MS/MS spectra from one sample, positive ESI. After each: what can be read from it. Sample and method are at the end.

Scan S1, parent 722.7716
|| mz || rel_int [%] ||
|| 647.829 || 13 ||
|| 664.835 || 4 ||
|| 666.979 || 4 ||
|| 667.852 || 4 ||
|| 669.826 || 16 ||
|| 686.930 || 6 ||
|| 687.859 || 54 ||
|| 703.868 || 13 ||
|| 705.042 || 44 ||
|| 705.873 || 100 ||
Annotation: Tentative composition C48H100NO2+. A better scan would help confirm this. Some main peaks are unassigned, so the spectrum may be mixed. It comes off at 70.1 min.

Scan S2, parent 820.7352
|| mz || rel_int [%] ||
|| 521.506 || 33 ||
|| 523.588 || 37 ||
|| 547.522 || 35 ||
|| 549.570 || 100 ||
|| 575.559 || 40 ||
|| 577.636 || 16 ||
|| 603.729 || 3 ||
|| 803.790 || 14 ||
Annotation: Ion formula C51H98NO6+; adduct and structure open. A better scan would help confirm this. It comes off at 70.2 min.

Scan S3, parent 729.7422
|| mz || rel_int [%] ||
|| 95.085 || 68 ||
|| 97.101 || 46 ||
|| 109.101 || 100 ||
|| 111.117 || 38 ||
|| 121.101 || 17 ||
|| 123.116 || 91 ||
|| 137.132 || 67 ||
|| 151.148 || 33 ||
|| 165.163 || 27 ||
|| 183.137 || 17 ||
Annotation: Fragments with one fitting formula: 165.163 C12H21+, 151.148 C11H19+, 137.132 C10H17+, 123.116 C9H15+, 121.101 C9H13+, 111.117 C8H15+, 109.101 C8H13+, 97.101 C7H13+, 95.085 C7H11+. Tentative formulas, best first: C50H97O2+ 0.44. It comes off at 70.2 min.

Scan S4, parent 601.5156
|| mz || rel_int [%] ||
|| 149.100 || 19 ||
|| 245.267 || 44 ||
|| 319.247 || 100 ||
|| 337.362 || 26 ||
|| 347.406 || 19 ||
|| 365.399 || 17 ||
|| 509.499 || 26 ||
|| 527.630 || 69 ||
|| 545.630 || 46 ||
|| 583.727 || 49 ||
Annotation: Tentative composition C39H69O4+. A better scan would help confirm this. It comes off at 70.3 min.

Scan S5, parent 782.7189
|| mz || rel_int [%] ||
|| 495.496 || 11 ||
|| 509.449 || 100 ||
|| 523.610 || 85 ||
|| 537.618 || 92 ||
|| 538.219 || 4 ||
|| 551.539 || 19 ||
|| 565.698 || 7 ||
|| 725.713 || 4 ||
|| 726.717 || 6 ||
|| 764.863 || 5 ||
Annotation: Tentative composition C48H96NO6+. It comes off at 70.3 min.

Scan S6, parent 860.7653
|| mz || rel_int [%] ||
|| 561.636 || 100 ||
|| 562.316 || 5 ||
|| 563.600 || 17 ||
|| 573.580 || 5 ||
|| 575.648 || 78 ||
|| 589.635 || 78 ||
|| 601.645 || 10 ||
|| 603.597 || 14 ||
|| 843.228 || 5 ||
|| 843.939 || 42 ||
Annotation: Tentative composition C54H102NO6+. It comes off at 70.4 min.
Fragment ions: 561.636 = C40H81+; 575.648 = C41H83+

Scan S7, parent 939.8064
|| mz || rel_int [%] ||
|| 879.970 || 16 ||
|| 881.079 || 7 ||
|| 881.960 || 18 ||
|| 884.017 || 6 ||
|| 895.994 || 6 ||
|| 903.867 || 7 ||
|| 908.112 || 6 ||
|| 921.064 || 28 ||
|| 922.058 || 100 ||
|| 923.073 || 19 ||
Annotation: Tentative composition C59H107N2O6+. Another ion of the same compound would help confirm this. It comes off at 70.4 min.

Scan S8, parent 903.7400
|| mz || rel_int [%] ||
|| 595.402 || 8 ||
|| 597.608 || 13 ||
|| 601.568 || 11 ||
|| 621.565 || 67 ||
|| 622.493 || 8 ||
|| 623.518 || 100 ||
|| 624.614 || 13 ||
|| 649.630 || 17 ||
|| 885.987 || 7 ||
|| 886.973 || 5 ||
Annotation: C57H100NaO6+; most likely C57H100O6 as [M+Na]+. No structure assigned. Likely class: Glycerolipids. A better scan would help confirm this. It comes off at 70.4 min.
Fragment ions: 623.518 = C36H72NaO6+; 649.630 = C46H81O+

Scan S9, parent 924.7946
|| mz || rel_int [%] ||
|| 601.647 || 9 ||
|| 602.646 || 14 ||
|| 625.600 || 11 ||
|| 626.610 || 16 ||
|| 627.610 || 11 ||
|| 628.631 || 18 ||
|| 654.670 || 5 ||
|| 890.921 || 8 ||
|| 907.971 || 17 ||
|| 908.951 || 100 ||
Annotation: Tentative composition C59H106NO6+. Some main peaks are unassigned, so the spectrum may be mixed. It comes off at 70.6 min.

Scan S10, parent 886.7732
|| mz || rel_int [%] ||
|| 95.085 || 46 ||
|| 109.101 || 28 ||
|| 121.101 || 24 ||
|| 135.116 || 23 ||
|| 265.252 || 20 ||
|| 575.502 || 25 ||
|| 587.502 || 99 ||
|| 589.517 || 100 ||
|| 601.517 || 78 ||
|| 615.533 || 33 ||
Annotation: Fragments with one fitting formula: 135.116 C10H15+, 121.101 C9H13+, 109.101 C8H13+, 95.085 C7H11+. It comes off at 70.6 min.

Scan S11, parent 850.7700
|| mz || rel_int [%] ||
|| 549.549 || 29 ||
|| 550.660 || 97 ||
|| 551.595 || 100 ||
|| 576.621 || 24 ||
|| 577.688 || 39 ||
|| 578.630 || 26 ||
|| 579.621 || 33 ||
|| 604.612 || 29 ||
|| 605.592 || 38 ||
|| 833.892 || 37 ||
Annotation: Tentative composition C53H102NO6+. The selected precursor is its M+2 isotope peak. It comes off at 70.7 min.

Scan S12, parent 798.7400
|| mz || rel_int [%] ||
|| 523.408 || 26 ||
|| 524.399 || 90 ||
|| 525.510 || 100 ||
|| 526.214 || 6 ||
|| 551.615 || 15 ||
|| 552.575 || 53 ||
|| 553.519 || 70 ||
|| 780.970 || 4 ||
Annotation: Tentative composition C49H98NO6+. The selected precursor is its M+2 isotope peak. It comes off at 70.7 min.

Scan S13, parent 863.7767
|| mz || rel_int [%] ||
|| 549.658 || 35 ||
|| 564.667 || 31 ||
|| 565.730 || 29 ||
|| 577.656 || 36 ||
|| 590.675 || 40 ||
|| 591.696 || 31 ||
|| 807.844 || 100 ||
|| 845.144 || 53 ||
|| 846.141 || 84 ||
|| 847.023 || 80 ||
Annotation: Tentative composition C53H103N2O6+. Another ion of the same compound would help confirm this. It comes off at 70.7 min.

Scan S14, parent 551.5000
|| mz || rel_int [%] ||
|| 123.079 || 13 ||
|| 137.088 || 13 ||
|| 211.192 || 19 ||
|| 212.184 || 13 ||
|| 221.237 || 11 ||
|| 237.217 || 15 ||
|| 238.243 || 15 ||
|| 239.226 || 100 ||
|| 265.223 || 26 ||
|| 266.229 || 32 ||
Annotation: Ion formula C35H67O4+; adduct and structure open. A better scan would help confirm this. It comes off at 70.7 min.

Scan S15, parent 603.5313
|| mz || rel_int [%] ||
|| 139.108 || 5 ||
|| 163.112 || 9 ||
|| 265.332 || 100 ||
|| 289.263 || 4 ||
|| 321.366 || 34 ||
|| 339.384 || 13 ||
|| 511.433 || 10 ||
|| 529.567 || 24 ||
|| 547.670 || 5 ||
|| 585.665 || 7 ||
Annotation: Tentative composition C39H71O4+. A better scan would help confirm this. It comes off at 70.8 min.

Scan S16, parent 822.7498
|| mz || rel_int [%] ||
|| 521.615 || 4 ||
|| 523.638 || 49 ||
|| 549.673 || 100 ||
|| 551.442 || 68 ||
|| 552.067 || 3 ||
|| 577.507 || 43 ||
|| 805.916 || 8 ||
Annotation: Tentative composition C51H100NO6+. It comes off at 70.9 min.

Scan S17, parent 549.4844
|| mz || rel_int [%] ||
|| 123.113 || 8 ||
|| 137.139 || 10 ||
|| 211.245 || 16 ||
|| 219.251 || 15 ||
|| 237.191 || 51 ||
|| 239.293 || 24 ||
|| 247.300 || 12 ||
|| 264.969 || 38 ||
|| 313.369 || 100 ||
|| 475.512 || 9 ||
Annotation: Ion formula C35H65O4+; adduct and structure open. A better scan would help confirm this. It comes off at 70.9 min.

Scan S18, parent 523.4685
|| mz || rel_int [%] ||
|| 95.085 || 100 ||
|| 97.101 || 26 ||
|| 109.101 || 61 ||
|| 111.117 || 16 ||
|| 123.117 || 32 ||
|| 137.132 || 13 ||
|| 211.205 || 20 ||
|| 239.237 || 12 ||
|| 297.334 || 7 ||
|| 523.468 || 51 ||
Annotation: Tentative composition C33H63O4+. It comes off at 70.9 min.
Fragment ions: 95.085 = C7H11+; 97.101 = C7H13+; 109.101 = C8H13+; 111.117 = C8H15+; 123.117 = C9H15+; 137.132 = C10H17+; 211.205 = C14H27O+; 239.237 = C16H31O+; 523.468 = C33H63O4+ precursor

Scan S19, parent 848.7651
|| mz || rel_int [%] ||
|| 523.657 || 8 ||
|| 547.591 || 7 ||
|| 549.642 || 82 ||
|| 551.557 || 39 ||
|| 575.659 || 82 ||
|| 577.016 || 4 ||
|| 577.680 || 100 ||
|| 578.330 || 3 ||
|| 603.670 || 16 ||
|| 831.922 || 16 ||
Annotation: Tentative composition C53H102NO6+. It comes off at 71.0 min.

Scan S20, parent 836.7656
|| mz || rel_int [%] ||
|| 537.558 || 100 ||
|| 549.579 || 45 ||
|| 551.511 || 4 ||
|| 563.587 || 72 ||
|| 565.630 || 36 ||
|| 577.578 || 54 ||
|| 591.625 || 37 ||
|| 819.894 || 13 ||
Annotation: Tentative composition C52H102NO6+. It comes off at 71.0 min.
Fragment ions: 537.558 = C36H73O2+; 565.630 = C39H81O+

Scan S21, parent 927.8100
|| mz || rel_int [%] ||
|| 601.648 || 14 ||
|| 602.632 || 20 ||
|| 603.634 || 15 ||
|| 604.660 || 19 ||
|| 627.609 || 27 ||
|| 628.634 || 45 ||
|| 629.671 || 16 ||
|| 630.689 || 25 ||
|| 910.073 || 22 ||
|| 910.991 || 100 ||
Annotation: Tentative composition C59H108NO6+. The selected precursor is its M+1 isotope peak. It comes off at 71.0 min.

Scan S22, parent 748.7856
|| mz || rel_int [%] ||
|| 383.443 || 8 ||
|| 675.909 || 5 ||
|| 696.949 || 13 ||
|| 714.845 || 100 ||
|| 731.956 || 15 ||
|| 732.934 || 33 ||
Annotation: Tentative composition C50H102NO2+. A better scan would help confirm this. Some main peaks are unassigned, so the spectrum may be mixed. It comes off at 71.1 min.

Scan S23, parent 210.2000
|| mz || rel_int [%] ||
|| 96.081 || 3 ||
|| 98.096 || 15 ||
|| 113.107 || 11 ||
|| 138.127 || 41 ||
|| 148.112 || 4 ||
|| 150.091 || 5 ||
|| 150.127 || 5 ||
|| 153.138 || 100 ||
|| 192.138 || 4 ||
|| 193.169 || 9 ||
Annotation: Not annotated. It comes off at 71.1 min.

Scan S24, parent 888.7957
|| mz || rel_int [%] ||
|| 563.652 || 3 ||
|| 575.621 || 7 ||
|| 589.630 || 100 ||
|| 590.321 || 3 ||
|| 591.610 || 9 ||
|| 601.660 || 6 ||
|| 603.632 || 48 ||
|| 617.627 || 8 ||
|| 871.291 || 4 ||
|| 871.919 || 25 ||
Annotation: Tentative composition C56H106NO6+. It comes off at 71.1 min.
Fragment ions: 589.630 = C41H81O+; 591.610 = C40H79O2+; 601.660 = C43H85+

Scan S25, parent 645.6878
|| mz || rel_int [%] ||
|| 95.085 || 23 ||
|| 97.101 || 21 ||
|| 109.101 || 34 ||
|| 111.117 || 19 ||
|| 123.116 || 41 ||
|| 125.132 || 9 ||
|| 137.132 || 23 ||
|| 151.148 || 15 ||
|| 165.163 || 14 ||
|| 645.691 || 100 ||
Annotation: Tentative composition C45H89O+. It comes off at 71.2 min.
Fragment ions: 95.085 = C7H11+; 97.101 = C7H13+; 109.101 = C8H13+; 111.117 = C8H15+; 123.116 = C9H15+; 125.132 = C9H17+; 137.132 = C10H17+; 151.148 = C11H19+; 165.163 = C12H21+; 645.691 = C45H89O+ precursor

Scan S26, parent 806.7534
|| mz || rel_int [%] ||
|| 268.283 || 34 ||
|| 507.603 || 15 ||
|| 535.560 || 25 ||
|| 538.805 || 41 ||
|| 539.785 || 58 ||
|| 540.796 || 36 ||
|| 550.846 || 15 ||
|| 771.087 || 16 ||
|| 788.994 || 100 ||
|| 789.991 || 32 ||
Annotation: Tentative composition C51H100NO5+. A better scan would help confirm this. It comes off at 71.3 min.

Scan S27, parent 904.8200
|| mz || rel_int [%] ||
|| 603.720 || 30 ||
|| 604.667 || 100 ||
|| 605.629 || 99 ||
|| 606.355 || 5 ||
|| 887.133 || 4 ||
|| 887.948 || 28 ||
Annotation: Tentative composition C57H108NO6+. The selected precursor is its M+2 isotope peak. It comes off at 71.4 min.

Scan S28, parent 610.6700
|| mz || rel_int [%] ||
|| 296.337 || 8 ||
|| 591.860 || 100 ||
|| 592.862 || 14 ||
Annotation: Likely inorganic or metal-containing ion. A better scan would help confirm this. It comes off at 71.5 min.

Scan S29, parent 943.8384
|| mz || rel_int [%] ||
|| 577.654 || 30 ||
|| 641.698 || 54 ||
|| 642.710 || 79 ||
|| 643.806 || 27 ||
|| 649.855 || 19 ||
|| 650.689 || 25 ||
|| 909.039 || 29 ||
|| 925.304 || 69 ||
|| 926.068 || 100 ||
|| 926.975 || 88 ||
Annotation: Tentative composition C59H111N2O6+. Another ion of the same compound would help confirm this. It comes off at 71.5 min.

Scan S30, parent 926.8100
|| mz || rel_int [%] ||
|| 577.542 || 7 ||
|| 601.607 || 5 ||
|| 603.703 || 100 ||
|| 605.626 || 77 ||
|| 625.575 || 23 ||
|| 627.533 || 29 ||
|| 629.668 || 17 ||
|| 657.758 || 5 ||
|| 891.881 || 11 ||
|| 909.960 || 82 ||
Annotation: Tentative composition C59H108NO6+. It comes off at 71.6 min.

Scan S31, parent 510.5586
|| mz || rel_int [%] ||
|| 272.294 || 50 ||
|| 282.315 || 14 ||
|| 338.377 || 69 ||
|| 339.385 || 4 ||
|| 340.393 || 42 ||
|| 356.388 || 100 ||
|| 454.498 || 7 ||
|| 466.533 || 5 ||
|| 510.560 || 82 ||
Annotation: C34H72NO+; most likely C34H72NO as [M]+. No structure assigned. It comes off at 71.6 min.
Fragment ions: 272.294 = C17H38NO+; 282.315 = C19H40N+; 338.377 = C23H48N+ (C11H24O lost); 340.393 = C23H50N+ (C11H22O lost); 356.388 = C23H50NO+ (C11H22 lost); 454.498 = C30H64NO+ (C4H8 lost); 466.533 = C32H68N+ (C2H4O lost); 510.560 = C34H72NO+ precursor
Ranked candidates for C34H72NO [M]+: 0.14 CCCCCCCCCCCCCCCCC[N+](CCO)(CCCC)CCCCCCCCCCC (in silico); 0.86 something else

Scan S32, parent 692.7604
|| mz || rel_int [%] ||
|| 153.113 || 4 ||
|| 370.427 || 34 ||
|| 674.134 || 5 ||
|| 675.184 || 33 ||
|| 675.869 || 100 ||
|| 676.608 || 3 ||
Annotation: Likely inorganic or metal-containing ion. A better scan would help confirm this. It comes off at 71.7 min.

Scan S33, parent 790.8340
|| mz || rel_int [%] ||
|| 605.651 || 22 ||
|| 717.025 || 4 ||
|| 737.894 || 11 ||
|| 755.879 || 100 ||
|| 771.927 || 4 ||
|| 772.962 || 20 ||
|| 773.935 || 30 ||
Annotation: Tentative composition C53H108NO2+. A better scan would help confirm this. Some main peaks are unassigned, so the spectrum may be mixed. It comes off at 71.7 min.

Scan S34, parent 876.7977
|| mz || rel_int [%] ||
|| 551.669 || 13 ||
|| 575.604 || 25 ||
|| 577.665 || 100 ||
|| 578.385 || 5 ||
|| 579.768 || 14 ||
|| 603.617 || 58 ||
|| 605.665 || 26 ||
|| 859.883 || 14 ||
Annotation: Tentative composition C55H106NO6+. It comes off at 71.7 min.

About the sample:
Species: Homo sapiens
Instrument: LTQ Orbitrap Velos
Preparation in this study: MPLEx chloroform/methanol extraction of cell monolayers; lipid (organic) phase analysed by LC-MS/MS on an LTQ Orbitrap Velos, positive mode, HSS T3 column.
Material: primary human airway epithelial cells
Method: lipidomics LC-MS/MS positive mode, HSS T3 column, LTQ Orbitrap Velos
Treatment: mock infection
Time: 48 h
Title: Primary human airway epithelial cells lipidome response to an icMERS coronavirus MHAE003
